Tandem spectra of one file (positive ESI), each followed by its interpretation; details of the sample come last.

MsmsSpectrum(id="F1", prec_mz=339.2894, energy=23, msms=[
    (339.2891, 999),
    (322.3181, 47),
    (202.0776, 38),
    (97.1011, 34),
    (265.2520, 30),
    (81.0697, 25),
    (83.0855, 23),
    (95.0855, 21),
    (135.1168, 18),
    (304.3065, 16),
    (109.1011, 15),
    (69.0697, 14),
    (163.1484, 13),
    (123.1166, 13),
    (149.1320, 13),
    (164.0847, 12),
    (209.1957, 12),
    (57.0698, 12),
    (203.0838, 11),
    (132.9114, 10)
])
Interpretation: Ion formula C21H39O3+; adduct and structure open. (p = 0.97). It comes off at 515 s.
Annotated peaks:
- 57.0698 C4H9+
- 69.0697 C5H9+
- 81.0697 C6H9+
- 83.0855 C6H11+
- 95.0855 C7H11+
- 97.1011 C7H13+
- 109.1011 C8H13+
- 123.1166 C9H15+
- 135.1168 C10H15+
- 149.1320 C11H17+
- 163.1484 C12H19+
- 265.2520 C18H33O+ (C3H6O2 lost)
- 339.2891 C21H39O3+ (precursor)

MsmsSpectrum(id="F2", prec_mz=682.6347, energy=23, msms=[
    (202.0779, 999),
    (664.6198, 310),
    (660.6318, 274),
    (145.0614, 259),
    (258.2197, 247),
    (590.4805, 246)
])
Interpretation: Best ion formula, uncertain: C42H84NO5+. It comes off at 515 s.

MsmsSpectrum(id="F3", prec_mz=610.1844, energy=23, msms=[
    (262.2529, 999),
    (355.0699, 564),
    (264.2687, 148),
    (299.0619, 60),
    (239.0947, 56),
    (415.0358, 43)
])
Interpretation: Likely siloxane background ion. (p = 0.95). It comes off at 516 s.

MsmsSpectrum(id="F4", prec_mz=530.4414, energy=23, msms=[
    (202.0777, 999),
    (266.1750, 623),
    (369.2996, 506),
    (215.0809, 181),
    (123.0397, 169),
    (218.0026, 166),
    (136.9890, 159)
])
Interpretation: Best ion formula, uncertain: C30H60NO6+. It comes off at 516 s.

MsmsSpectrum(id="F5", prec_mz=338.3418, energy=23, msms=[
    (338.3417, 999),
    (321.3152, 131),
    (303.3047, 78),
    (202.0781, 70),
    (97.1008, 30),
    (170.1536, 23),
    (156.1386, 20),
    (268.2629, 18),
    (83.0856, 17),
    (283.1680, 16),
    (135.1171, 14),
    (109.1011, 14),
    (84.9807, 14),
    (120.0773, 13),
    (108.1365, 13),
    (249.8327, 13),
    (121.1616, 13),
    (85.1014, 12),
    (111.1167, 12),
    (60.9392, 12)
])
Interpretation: A weak lead: FA 22:1 amide, C22H43NO, [M+H]+. (p = 0.52). It comes off at 517 s.
Annotated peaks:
- 83.0856 C6H11+
- 85.1014 C6H13+
- 97.1008 C7H13+
- 109.1011 C8H13+
- 111.1167 C8H15+
- 135.1171 C10H15+
- 156.1386 C9H18NO+
- 170.1536 C10H20NO+
- 268.2629 C17H34NO+ (C5H10 lost)
- 303.3047 C22H39+ (H2O + NH3 lost)
- 321.3152 C22H41O+ (NH3 lost)
- 338.3417 C22H44NO+ (precursor)

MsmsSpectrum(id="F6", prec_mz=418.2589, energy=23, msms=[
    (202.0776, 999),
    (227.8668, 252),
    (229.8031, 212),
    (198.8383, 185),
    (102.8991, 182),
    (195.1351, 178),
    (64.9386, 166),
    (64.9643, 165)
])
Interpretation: Best ion formula, uncertain: C24H36NO5+. Much of the strong signal is not assigned to this ion. It comes off at 517 s.

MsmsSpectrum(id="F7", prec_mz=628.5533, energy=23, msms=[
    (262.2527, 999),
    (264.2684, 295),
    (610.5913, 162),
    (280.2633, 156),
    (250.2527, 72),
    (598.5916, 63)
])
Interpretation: Ion formula C37H74NO6+; adduct and structure open. Likely class: Glycerolipids. This scan alone may not settle the call. (p = 0.91) The spectrum may be mixed. It comes off at 518 s.
Annotated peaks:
- 250.2527 C17H32N+
- 262.2527 C18H32N+
- 264.2684 C18H34N+
- 280.2633 C18H34NO+

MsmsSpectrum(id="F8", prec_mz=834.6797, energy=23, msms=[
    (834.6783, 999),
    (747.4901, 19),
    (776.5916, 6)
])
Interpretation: Best ion formula, uncertain: C48H93NNaO8+. This scan alone may not settle the call. It comes off at 519 s.

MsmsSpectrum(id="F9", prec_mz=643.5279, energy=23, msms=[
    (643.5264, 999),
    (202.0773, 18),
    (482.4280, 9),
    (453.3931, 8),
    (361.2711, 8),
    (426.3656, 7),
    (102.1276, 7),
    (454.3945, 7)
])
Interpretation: Best ion formula, uncertain: C39H72NaO5+. Another ion of the same compound would help confirm this. The spectrum may be mixed. It comes off at 519 s.

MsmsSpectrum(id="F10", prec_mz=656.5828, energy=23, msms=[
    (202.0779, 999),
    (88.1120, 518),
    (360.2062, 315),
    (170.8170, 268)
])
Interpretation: Best ion formula, uncertain: C39H78NO6+. Another ion of the same compound would help confirm this. It comes off at 519 s.

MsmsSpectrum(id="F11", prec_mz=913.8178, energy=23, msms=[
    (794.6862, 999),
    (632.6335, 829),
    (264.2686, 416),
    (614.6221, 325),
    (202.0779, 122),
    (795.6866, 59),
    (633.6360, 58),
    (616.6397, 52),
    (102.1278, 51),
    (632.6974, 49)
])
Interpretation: Best ion formula, uncertain: C54H109N2O8+. (p = 0.66). It comes off at 520 s.
Annotated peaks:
- 102.1278 C6H16N+
- 264.2686 C18H34N+
- 616.6397 C42H82NO+
- 632.6335 C42H82NO2+

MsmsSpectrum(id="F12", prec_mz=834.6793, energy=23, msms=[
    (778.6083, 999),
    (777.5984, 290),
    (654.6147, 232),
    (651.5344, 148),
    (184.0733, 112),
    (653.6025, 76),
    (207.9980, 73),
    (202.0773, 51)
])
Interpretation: Best ion formula, uncertain: C48H93NNaO8+. Much of the strong signal is not assigned to this ion. It comes off at 520 s.

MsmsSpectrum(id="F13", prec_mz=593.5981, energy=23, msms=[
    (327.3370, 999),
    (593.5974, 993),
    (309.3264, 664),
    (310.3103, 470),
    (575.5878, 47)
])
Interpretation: Tentatively CCCCCCCCCCCCCCCCCC(=O)NCCNC(=O)CCCCCCCCCCCCCCCCC or a related isomer (C38H76N2O2, [M+H]+). Likely class: Fatty Acyls. (p = 0.67). It comes off at 522 s.
Chance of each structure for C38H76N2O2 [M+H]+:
- 67% CCCCCCCCCCCCCCCCCC(=O)NCCNC(=O)CCCCCCCCCCCCCCCCC
- 33% something else
Annotated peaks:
- 309.3264 C20H41N2+
- 310.3103 C20H40NO+
- 327.3370 C20H43N2O+
- 575.5878 C38H75N2O+ (H2O lost)
- 593.5974 C38H77N2O2+ (precursor)

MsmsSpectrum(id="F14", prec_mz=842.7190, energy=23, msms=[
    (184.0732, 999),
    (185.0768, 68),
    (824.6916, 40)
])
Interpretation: Lipid SM 44:2;O2 (C49H97N2O6P, [M+H]+); chains and positions are not fixed. The selected precursor is its M+1 isotope peak. (p = 0.93). It comes off at 522 s.

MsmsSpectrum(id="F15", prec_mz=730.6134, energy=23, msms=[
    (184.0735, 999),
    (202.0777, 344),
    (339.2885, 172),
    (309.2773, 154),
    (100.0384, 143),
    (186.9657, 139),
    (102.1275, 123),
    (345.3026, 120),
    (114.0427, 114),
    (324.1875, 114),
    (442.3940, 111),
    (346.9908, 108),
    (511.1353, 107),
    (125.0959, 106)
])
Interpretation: No confident match or formula. It comes off at 523 s.

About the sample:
Source: Homo sapiens
Acquired on: Thermo Orbitrap Exploris 240
Time: 24 hours post infection
Treatment: HCMV infection (TB40/E-GFP)
Material: cultured fibroblast cells
Strain: HFF-hTERT fibroblasts
Study: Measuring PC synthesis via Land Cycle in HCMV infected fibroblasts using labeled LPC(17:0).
